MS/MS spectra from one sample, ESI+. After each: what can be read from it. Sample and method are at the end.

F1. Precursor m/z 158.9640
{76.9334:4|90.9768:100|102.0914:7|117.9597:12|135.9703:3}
Reads as inorganic or metal-containing ion. Eluted at 526 s.

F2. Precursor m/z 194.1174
{58.0657:21 C3H8N+ loss of C8H8O2|111.9684:7|130.9665:4|135.0442:63 C8H7O2+ loss of C3H9N|148.9775:5|194.1177:100 C11H16NO2+ precursor}
Tentatively (4-carboxyphenyl)methyl-trimethylazanium, C[N+](C)(C)Cc1ccc(C(=O)O)cc1 or a related isomer (C11H16NO2, [M]+). Eluted at 527 s.
Ranked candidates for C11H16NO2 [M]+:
- (4-carboxyphenyl)methyl-trimethylazanium, C[N+](C)(C)Cc1ccc(C(=O)O)cc1, p=0.35
- (3-carboxyphenyl)methyl-trimethylazanium, C[N+](C)(C)Cc1cccc(C(=O)O)c1, p=0.06
- other, p=0.59

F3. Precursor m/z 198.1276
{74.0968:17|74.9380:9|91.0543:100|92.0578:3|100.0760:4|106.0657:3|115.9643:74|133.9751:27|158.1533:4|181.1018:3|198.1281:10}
The ion is C14H16N+. Eluted at 527 s.

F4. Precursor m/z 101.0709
{55.0548:5|59.0609:100 C2H7N2+ loss of C2H2O|60.0449:66 C2H6NO+ loss of C2H3N|72.0812:5|101.0708:5 C4H9N2O+ precursor}
Ion formula probably C4H9N2O+. Eluted at 528 s.

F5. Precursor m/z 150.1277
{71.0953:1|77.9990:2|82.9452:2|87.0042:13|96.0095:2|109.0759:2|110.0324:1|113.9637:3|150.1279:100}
Ion formula probably C10H16N+. Eluted at 529 s.

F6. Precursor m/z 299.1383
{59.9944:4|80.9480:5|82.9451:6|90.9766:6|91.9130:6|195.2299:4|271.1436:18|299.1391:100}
Ion formula probably C17H19N2O3+. A better scan would help confirm this. Eluted at 530 s.

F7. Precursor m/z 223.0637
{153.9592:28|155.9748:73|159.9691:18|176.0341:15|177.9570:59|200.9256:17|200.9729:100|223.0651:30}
Reads as inorganic or metal-containing ion. Eluted at 531 s.

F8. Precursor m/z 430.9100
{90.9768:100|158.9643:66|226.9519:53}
Reads as inorganic or metal-containing ion. Eluted at 531 s.

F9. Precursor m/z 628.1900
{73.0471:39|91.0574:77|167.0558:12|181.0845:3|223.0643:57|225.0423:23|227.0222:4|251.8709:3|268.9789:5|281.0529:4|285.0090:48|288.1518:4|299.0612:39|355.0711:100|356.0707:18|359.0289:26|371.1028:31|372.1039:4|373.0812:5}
Reads as siloxane background ion. Eluted at 532 s.

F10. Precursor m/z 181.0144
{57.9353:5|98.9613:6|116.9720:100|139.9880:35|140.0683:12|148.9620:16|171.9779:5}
Reads as inorganic or metal-containing ion. Eluted at 532 s.

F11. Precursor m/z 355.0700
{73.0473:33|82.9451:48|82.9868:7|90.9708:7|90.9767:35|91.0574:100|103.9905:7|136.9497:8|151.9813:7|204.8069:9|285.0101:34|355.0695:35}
Reads as siloxane background ion. Eluted at 532 s.

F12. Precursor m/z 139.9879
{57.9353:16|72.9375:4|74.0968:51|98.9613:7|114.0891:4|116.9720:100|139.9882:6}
Reads as inorganic or metal-containing ion. Eluted at 533 s.

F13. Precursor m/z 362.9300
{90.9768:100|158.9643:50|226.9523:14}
Likely salt cluster ion: C2H9O10SNa6+. Eluted at 534 s.

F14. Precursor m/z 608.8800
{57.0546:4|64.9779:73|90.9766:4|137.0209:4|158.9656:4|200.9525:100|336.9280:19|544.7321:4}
Reads as inorganic or metal-containing ion. Eluted at 537 s.

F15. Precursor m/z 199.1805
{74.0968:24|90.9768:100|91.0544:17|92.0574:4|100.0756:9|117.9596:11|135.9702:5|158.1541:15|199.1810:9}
Ion formula probably C11H23N2O+. Some main peaks are unassigned, so the spectrum may be mixed. Eluted at 538 s.

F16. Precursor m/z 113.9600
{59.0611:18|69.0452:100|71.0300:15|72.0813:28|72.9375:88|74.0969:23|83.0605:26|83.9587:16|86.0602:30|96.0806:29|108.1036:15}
Reads as inorganic or metal-containing ion. A better scan would help confirm this. Eluted at 540 s.

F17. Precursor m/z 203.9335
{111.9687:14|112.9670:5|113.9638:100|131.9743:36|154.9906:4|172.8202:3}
Reads as inorganic or metal-containing ion. Eluted at 543 s.

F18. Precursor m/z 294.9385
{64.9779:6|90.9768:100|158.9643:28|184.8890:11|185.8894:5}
Reads as inorganic or metal-containing ion. Eluted at 546 s.

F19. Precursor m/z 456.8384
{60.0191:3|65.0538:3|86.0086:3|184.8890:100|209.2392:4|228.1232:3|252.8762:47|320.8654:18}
Reads as inorganic or metal-containing ion. Eluted at 548 s.

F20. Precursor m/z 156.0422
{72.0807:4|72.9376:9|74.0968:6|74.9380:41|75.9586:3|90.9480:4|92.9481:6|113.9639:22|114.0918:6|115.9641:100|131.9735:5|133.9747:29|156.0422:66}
Reads as inorganic or metal-containing ion. Eluted at 548 s.

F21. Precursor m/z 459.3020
{57.0706:15 C4H9+|235.0520:45 C12H12O3P+|291.1145:58 C16H20O3P+ loss of C12H24|291.1449:4|347.1776:100 C20H28O3P+ loss of C8H16|348.1815:5|403.2422:14}
Ion C28H44O3P+, likely [M+H]+ of C28H43O3P; structure open. Eluted at 549 s.
Ranked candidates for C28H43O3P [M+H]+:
- bis(2,4-ditert-butylphenyl) hydrogen phosphite, CC(C)(C)c1ccc(OP(O)Oc2ccc(C(C)(C)C)cc2C(C)(C)C)c(C(C)(C)C)c1, p=0.49
- bis(3,5-ditert-butylphenyl) hydrogen phosphite, CC(C)(C)c1cc(OP(O)Oc2cc(C(C)(C)C)cc(C(C)(C)C)c2)cc(C(C)(C)C)c1, p=0.03
- bis(3,4-ditert-butylphenyl) hydrogen phosphite, CC(C)(C)c1ccc(OP(O)Oc2ccc(C(C)(C)C)c(C(C)(C)C)c2)cc1C(C)(C)C, p=0.03
- other, p=0.45

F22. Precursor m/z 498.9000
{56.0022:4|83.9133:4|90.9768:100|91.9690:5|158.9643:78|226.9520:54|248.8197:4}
Likely salt cluster ion: C7H3O10F6Na6+. Eluted at 552 s.

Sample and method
Species: Rattus norvegicus
Mass spectrometer: Q Exactive
Preparation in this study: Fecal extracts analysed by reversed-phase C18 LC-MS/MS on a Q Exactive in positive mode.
Treatment: prebiotic diet
Material: feces
Setting: normal light-dark cycle
Title: ONR Primary - Rat - fecal
